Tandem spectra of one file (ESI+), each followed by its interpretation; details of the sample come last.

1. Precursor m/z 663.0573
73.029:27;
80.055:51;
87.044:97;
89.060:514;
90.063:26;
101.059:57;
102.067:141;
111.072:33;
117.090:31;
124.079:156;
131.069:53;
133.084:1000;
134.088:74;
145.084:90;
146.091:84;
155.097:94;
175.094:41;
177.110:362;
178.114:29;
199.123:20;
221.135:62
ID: Low-mass fragments fit 89.060 C4H9O2+, 87.044 C4H7O2+. Elutes at 4.9 min.

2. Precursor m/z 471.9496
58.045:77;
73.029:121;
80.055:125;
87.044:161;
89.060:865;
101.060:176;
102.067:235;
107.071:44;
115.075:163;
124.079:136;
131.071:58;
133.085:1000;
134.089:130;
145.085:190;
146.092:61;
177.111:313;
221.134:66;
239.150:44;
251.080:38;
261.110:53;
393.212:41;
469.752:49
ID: Low-mass fragments fit 89.060 C4H9O2+, 87.044 C4H7O2+, 73.029 C3H5O2+. Elutes at 5.1 min.

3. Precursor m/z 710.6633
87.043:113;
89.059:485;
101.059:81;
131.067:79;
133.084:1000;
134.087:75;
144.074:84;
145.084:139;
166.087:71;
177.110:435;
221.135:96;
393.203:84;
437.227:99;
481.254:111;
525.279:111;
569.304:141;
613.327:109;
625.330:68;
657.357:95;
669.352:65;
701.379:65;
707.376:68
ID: Low-mass fragments fit 89.059 C4H9O2+, 87.043 C4H7O2+. Elutes at 5.0 min.

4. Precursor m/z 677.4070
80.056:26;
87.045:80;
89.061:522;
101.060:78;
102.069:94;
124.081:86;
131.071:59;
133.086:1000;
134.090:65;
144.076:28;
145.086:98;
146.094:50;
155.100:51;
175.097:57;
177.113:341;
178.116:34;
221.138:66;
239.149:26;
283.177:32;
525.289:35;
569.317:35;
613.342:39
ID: Low-mass fragments fit 101.060 C5H9O2+, 89.061 C4H9O2+, 87.045 C4H7O2+. Elutes at 5.0 min.

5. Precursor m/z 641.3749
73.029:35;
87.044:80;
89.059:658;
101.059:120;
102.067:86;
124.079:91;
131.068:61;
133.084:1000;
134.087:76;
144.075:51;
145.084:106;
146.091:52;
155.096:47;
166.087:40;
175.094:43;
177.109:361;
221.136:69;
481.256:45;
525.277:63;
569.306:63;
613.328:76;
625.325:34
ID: Low-mass fragments fit 89.059 C4H9O2+, 87.044 C4H7O2+. Elutes at 5.0 min.

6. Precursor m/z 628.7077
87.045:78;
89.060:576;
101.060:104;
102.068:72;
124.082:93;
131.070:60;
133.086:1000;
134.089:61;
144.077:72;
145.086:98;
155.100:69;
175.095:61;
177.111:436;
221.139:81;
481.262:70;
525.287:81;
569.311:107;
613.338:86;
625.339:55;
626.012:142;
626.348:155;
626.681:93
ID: Low-mass fragments fit 89.060 C4H9O2+, 87.045 C4H7O2+. Elutes at 5.1 min.

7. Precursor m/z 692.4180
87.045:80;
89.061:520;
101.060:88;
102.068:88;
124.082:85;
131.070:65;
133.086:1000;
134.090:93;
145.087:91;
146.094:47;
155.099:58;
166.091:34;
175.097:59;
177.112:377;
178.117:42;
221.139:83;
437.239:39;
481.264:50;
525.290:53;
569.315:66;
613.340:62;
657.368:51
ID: Low-mass fragments fit 101.060 C5H9O2+, 89.061 C4H9O2+, 87.045 C4H7O2+. Elutes at 5.0 min.

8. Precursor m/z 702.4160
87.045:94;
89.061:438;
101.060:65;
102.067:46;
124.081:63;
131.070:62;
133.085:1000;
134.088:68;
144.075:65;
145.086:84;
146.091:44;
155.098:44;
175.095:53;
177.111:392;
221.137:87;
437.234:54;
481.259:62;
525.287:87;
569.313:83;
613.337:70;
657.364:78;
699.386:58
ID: Low-mass fragments fit 89.061 C4H9O2+, 87.045 C4H7O2+. Elutes at 5.1 min.

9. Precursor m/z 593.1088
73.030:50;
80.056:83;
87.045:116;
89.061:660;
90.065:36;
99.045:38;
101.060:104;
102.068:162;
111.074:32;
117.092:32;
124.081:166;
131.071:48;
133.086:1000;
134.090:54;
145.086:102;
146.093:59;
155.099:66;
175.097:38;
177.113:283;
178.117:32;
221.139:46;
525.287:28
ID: Low-mass fragments fit 101.060 C5H9O2+, 89.061 C4H9O2+, 87.045 C4H7O2+. Elutes at 5.0 min.

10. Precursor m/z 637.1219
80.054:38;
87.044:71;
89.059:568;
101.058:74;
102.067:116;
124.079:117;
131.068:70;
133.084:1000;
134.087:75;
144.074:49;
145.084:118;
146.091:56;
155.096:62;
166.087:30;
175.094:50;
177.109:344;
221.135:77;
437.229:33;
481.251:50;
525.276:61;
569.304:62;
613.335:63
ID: Low-mass fragments fit 89.059 C4H9O2+, 87.044 C4H7O2+. Elutes at 5.0 min.

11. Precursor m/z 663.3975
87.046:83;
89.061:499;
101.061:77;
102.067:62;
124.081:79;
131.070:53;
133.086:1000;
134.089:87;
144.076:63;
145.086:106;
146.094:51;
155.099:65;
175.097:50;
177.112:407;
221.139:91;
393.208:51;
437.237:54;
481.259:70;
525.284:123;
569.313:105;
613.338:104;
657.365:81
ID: Low-mass fragments fit 144.076 C5H10N3O2+, 101.061 C5H9O2+, 89.061 C4H9O2+. Elutes at 5.1 min.

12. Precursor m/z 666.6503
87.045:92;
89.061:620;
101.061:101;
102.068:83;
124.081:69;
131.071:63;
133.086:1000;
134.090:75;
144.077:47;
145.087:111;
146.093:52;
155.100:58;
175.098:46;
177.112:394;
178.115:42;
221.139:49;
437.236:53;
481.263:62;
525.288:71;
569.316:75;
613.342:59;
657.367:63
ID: Low-mass fragments fit 101.061 C5H9O2+, 89.061 C4H9O2+, 87.045 C4H7O2+. Elutes at 5.0 min.

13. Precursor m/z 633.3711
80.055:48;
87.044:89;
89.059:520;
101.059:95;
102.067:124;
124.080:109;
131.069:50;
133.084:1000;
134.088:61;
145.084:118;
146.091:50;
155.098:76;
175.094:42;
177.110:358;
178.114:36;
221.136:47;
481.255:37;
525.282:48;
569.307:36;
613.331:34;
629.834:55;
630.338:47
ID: Low-mass fragments fit 89.059 C4H9O2+, 87.044 C4H7O2+. Elutes at 4.9 min.

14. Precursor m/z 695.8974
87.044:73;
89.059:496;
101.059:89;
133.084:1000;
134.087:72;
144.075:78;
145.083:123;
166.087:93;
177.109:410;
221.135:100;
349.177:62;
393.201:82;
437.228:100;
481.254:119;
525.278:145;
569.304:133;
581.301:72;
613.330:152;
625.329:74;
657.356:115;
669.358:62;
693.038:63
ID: Low-mass fragments fit 89.059 C4H9O2+, 87.044 C4H7O2+. Elutes at 5.0 min.

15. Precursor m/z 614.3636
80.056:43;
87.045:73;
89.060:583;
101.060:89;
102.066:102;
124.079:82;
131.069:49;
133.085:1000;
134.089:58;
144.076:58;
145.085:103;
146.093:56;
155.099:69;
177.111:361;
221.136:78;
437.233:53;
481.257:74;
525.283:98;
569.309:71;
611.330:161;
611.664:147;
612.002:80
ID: Low-mass fragments fit 89.060 C4H9O2+, 87.045 C4H7O2+. Elutes at 5.1 min.

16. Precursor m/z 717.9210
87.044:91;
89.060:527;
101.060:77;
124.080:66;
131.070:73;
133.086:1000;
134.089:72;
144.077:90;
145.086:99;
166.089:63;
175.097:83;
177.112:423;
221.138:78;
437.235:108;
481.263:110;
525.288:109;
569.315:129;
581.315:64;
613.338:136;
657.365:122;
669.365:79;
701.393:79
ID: Low-mass fragments fit 101.060 C5H9O2+, 89.060 C4H9O2+, 87.044 C4H7O2+. Elutes at 5.1 min.

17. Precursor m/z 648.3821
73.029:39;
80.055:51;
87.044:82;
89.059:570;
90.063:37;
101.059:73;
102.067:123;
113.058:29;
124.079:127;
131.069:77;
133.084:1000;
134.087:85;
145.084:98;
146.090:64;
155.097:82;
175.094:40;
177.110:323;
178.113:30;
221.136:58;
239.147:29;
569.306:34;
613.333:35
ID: Low-mass fragments fit 89.059 C4H9O2+, 87.044 C4H7O2+. Elutes at 4.9 min.

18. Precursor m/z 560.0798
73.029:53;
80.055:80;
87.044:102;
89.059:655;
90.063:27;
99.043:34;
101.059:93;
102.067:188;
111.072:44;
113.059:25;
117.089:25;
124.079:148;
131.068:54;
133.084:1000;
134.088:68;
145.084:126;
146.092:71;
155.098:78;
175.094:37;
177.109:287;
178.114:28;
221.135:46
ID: Low-mass fragments fit 146.092 C5H12N3O2+, 89.059 C4H9O2+, 87.044 C4H7O2+. Elutes at 4.9 min.

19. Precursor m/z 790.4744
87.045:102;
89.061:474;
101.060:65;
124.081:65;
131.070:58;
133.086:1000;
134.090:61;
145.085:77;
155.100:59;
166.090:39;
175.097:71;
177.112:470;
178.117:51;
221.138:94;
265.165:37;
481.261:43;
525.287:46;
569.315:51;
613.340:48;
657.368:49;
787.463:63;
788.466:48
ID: Low-mass fragments fit 101.060 C5H9O2+, 89.061 C4H9O2+, 87.045 C4H7O2+. Elutes at 5.0 min.

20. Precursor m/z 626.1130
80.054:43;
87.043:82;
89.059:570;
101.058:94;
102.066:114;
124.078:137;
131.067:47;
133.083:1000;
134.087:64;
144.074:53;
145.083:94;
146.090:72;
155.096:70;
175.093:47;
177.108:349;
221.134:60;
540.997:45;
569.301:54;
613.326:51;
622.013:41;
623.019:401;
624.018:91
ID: Low-mass fragments fit 102.066 C3H8N3O+, 89.059 C4H9O2+, 87.043 C4H7O2+. Elutes at 5.0 min.

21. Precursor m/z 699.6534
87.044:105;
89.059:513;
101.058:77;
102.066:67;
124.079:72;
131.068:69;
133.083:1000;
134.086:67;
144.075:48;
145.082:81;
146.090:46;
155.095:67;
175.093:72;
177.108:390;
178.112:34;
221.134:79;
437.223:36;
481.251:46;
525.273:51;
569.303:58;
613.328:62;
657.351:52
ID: Low-mass fragments fit 102.066 C3H8N3O+, 87.044 C4H7O2+. Elutes at 5.0 min.

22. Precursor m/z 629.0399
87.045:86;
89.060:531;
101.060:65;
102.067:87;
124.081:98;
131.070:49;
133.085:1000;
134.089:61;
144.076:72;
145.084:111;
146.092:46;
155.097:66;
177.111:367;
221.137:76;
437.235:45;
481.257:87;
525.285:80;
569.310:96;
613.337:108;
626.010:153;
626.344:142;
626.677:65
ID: Low-mass fragments fit 144.076 C5H10N3O2+, 89.060 C4H9O2+, 87.045 C4H7O2+. Elutes at 5.1 min.

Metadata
Source given for the study: food metagenome
MS platform: maXis
Study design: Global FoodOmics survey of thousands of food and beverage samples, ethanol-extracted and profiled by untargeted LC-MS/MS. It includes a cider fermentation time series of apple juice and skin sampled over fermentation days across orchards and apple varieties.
Extract: ethanol-water
Method: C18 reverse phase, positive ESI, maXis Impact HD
Title: GFOP - Food - Plate1-26;28
Keywords: Food, Global FoodOmics, GFOP, Beverage
MassIVE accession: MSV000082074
